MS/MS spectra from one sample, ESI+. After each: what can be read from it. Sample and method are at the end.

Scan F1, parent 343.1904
strong (>30%): 74.097 81.070 [C6H9+] 131.049 [C9H7O+] 179.107 [C11H15O2+] 220.249 343.189 [C21H27O4+ (precursor)]
medium (5-30%): 69.070 [C5H9+] 95.086 [C7H11+] 187.111 [C13H15O+] 311.164 [C20H23O3+]
What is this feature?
Ion formula probably C21H27O4+. (p = 0.77). Retention time: 9.7 min.

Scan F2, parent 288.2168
strong (>30%): 74.097 [C4H12N+]
medium (5-30%): 57.070 [C4H9+] 223.934 224.116 242.120 270.116
Annotation?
Ion formula probably C15H30NO4+. (p = 0.68). Retention time: 5.0 min.

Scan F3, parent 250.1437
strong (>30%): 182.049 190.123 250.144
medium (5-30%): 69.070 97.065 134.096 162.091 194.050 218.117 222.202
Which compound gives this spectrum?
Composition C14H20NO3+; not identified further. Retention time: 6.3 min.

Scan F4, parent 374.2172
strong (>30%): 74.097 [C4H12N+]
medium (5-30%): 57.071 [C4H9+] 217.805 293.101 339.106
weak (<5%): 121.065 147.080 [C10H11O+] 189.091 [C12H13O2+] 311.113 321.132
What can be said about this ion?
Ion formula probably C18H32NO7+. (p = 0.54). Retention time: 3.2 min.

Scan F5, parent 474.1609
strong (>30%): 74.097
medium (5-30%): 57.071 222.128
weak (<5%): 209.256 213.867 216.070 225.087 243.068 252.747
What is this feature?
Fragments with one fitting formula: 74.097 C4H12N+, 57.071 C4H9+. Retention time: 2.7 min.

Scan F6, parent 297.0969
strong (>30%): 89.060 [C4H9O2+]
medium (5-30%): 133.086 [C6H13O3+] 135.081 [C9H11O+] 163.075 [C10H11O2+] 177.091 [C11H13O2+] 191.070 [C11H11O3+] 205.086 [C12H13O3+] 233.055 233.081 [C13H13O4+] 279.131
Annotation?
Ion C14H17O7+, likely [M+H]+ of C14H16O7; structure open. (p = 0.83). Retention time: 2.6 min.

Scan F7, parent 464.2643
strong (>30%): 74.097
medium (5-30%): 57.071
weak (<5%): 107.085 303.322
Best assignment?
Formula candidates: C25H38NO7+ (49% of fragment height). Fragments with one fitting formula: 74.097 C4H12N+. Retention time: 5.8 min.

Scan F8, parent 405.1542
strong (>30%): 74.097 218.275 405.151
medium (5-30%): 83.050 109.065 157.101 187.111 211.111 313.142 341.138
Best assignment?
Fragments with one fitting formula: 109.065 C7H9O+, 83.050 C5H7O+, 74.097 C4H12N+. Retention time: 5.3 min.

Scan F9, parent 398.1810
strong (>30%): 74.097 [C4H12N+]
medium (5-30%): 57.071 [C4H9+]
weak (<5%): 149.060 299.091 316.118 317.137 320.113 345.135 363.144 380.135
Which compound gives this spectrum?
Ion formula probably C19H28NO8+. (p = 0.68). Retention time: 3.8 min.

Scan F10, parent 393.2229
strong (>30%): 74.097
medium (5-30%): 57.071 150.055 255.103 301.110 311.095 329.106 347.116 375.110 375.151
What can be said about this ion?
Formula candidates: C17H33N2O8+ (44% of fragment height). Fragments with one fitting formula: 74.097 C4H12N+, 57.071 C4H9+. Retention time: 2.9 min.

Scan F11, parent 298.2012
strong (>30%): 74.097 [C4H12N+]
medium (5-30%): 57.071 [C4H9+] 217.834
weak (<5%): 175.075 263.128
Best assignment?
Ion formula probably C16H28NO4+. (p = 0.57). Retention time: 4.8 min.

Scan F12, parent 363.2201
strong (>30%): 57.071 [C4H9+] 71.086 [C5H11+] 73.029 [C3H5O2+] 85.102 [C6H13+] 105.001 [C3H5O2S+]
medium (5-30%): 55.019 [C3H3O+] 177.022 [C6H9O4S+]
weak (<5%): 74.097 81.070 [C6H9+] 127.167
Best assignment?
Ion formula probably C18H35O5S+. (p = 0.80). Retention time: 10.1 min.
Chance of each structure for C18H34O5S [M+H]+: CCCCCCCCCCCCOC(=O)CCS(=O)CCC(=O)O (in silico) (0.17); something else (0.83)

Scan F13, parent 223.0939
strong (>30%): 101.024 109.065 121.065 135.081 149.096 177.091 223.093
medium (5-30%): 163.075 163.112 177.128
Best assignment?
Fragments with one fitting formula: 109.065 C7H9O+, 101.024 C4H5O3+. Retention time: 3.6 min.

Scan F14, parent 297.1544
strong (>30%): 87.045 [C4H7O2+] 89.060 [C4H9O2+] 103.039 [C4H7O3+]
medium (5-30%): 59.050 [C3H7O+] 119.086 [C9H11+] 133.086 [C6H13O3+] 163.075 [C10H11O2+] 233.081 279.097 279.134
What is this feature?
Ion formula probably C12H25O8+. (p = 0.81). Retention time: 2.3 min.

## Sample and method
Source given for the study: environmental samples
Mass spectrometer: Q Exactive
Sample: method: LC-MS/MS positive mode, Q Exactive; setting: CTD cast seawater; material: seawater dissolved organic matter (PPL extract)
Dataset: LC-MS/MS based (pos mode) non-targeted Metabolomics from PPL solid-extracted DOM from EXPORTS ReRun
Tags: dom, EXPORTS, Marine Metabolomics
